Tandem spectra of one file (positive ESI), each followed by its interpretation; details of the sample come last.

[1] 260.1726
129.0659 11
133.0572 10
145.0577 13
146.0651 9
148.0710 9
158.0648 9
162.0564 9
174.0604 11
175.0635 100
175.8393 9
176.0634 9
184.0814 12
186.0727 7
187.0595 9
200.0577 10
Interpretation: Reads as calcium adduct ion (CaC15H26N+). A better scan would help confirm this. (p = 0.62). Eluted at 7.6 min.

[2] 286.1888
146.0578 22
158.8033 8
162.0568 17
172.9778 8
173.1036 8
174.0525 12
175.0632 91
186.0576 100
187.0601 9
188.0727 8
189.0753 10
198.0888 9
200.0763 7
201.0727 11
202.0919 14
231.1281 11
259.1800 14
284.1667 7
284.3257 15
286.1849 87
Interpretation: Reads as calcium adduct ion (CaC17H28N+). A better scan would help confirm this. (p = 0.80). Eluted at 7.6 min.

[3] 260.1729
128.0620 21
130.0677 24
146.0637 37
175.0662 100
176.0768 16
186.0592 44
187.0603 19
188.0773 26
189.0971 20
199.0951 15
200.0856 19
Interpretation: Reads as calcium adduct ion (CaC15H26N+). A better scan would help confirm this. (p = 0.75). Eluted at 7.5 min.

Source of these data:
Organism or sample type: Pseudomonas aeruginosa
MS platform: microTOF LC
Genotype: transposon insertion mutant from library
Strain: PA14
Extract: ethyl acetate/methanol
Title: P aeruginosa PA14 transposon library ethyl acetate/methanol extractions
